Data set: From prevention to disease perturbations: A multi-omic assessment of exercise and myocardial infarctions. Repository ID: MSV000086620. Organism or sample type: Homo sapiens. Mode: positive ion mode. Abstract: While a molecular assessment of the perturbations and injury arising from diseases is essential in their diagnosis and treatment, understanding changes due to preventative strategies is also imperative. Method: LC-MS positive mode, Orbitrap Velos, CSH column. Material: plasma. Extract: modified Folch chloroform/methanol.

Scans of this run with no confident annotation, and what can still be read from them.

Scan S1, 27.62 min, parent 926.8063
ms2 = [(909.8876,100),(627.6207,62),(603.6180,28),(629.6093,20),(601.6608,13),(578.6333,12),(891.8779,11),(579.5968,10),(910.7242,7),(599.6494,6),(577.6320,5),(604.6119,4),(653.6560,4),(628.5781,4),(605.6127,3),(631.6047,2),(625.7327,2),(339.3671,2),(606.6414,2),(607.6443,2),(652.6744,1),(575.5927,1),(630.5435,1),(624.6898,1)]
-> Tentative composition C59H106NO6+. The selected precursor is its M+2 isotope peak.

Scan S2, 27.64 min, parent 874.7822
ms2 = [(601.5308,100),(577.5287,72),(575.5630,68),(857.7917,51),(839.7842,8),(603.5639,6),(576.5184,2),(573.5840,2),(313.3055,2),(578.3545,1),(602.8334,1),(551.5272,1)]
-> Tentative composition C55H104NO6+. A better scan would help confirm this.

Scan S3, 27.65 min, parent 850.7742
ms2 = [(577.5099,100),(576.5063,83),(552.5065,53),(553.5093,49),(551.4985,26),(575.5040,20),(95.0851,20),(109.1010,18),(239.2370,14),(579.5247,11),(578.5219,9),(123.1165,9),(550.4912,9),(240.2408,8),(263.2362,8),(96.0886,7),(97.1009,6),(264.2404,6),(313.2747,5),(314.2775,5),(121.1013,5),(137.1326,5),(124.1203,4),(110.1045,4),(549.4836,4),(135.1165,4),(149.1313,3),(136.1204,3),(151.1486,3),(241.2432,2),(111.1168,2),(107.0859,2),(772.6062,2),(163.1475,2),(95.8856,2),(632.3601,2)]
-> Composition C53H102NO6+; not identified further. The selected precursor is its M+2 isotope peak.

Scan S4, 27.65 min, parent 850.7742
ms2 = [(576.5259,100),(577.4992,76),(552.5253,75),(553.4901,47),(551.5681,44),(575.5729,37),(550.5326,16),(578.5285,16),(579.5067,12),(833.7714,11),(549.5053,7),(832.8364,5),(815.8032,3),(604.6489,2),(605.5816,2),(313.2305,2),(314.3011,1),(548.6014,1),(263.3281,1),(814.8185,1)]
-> Tentative composition C53H102NO6+. The selected precursor is its M+2 isotope peak.

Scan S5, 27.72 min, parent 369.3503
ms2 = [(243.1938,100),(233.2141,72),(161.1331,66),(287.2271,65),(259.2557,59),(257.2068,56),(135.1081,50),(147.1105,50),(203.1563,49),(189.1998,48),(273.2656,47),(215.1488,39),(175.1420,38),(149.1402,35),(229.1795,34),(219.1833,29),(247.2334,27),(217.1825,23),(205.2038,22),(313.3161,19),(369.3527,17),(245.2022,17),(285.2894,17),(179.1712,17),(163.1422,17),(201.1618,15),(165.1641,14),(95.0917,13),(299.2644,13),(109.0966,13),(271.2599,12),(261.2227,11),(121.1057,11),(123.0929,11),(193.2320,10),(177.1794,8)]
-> Tentative composition C27H45+. A better scan would help confirm this. Some main peaks are unassigned, so the spectrum may be mixed.

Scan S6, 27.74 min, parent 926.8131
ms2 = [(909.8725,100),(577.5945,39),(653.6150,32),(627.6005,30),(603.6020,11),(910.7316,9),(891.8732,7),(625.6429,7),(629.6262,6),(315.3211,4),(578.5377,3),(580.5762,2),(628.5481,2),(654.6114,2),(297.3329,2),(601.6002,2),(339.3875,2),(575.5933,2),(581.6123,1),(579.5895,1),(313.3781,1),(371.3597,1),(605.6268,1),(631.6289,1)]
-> Composition C59H108NO6+; not identified further. A better scan would help confirm this.

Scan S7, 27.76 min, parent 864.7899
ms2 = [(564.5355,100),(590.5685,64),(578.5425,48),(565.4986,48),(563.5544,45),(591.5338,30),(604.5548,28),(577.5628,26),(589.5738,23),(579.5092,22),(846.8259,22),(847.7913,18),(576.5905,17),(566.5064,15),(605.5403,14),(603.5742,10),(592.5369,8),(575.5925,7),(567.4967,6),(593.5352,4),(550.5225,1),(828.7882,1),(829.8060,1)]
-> Tentative composition C54H104NO6+. The selected precursor is its M+2 isotope peak.

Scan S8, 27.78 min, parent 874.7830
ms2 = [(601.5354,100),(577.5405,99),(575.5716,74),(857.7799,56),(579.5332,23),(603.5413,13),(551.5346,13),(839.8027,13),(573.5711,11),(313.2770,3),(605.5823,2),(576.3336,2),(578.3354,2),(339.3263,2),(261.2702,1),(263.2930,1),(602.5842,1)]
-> Tentative composition C55H104NO6+. A better scan would help confirm this.

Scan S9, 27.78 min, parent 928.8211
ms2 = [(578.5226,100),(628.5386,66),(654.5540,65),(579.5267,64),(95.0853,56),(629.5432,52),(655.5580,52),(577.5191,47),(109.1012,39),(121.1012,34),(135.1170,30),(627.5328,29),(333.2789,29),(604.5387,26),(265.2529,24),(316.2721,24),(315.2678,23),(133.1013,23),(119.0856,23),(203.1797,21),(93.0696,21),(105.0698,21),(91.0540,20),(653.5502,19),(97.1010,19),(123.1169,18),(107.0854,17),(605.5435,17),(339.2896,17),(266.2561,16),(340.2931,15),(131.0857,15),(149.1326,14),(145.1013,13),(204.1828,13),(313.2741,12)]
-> Composition C59H108NO6+; not identified further. The selected precursor is its M+2 isotope peak. Estimated probability 0.93.

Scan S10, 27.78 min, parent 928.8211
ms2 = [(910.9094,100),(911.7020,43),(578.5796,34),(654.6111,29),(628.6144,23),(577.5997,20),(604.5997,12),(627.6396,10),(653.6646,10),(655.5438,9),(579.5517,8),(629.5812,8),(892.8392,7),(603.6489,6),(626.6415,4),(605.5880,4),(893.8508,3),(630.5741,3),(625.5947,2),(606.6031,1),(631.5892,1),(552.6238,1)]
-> Tentative composition C59H108NO6+. The selected precursor is its M+2 isotope peak.

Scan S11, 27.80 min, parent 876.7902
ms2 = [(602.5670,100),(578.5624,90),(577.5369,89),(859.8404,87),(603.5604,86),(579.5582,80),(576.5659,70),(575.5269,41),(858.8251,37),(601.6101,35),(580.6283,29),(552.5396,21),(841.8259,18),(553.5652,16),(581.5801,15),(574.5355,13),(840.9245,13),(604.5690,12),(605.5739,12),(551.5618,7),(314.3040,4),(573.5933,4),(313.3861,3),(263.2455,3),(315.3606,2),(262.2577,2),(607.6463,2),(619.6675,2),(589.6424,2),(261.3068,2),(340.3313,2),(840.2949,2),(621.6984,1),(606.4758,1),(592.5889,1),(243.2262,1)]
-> Tentative composition C55H104NO6+. The selected precursor is its M+2 isotope peak.

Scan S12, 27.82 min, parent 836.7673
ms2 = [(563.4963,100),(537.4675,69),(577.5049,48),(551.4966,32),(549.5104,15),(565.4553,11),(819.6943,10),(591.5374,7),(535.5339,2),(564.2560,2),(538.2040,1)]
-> Composition C52H102NO6+; not identified further. A better scan would help confirm this.

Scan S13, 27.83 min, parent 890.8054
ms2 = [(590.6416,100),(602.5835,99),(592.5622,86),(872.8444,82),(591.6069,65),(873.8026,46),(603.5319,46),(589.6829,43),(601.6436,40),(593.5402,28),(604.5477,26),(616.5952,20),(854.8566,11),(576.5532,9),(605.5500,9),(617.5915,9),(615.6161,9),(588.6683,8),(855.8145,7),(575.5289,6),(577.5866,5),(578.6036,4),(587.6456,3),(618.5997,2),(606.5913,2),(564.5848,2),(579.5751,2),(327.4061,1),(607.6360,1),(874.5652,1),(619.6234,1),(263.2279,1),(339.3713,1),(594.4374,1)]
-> Tentative composition C56H106NO6+. The selected precursor is its M+2 isotope peak.

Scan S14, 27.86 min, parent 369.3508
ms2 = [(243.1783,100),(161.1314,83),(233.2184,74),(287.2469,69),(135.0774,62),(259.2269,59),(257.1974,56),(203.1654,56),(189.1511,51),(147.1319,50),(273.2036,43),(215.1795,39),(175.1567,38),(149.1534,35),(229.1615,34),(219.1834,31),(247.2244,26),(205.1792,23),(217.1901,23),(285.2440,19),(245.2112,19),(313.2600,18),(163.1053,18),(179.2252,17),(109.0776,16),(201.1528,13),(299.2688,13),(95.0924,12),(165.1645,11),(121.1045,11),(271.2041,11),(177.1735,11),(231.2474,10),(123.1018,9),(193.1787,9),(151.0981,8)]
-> Tentative composition C27H45+. A better scan would help confirm this. Some main peaks are unassigned, so the spectrum may be mixed.

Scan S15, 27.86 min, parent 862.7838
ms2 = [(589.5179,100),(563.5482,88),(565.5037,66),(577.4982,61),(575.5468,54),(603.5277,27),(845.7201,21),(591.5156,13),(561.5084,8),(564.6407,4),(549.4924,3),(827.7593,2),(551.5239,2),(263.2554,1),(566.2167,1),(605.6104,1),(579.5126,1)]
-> Assigned ions: 589.5179 C38H69O4+, 561.5084 C33H69O6+. Tentative composition C54H104NO6+.

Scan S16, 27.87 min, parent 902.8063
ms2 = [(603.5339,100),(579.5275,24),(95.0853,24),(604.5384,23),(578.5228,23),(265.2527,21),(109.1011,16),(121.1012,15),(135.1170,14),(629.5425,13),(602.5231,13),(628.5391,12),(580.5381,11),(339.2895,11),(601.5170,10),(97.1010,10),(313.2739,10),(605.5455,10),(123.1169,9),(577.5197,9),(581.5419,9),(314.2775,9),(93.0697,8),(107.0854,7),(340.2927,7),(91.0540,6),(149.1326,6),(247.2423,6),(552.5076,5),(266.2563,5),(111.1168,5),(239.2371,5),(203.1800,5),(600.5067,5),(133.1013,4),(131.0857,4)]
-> Tentative composition C57H106NO6+.
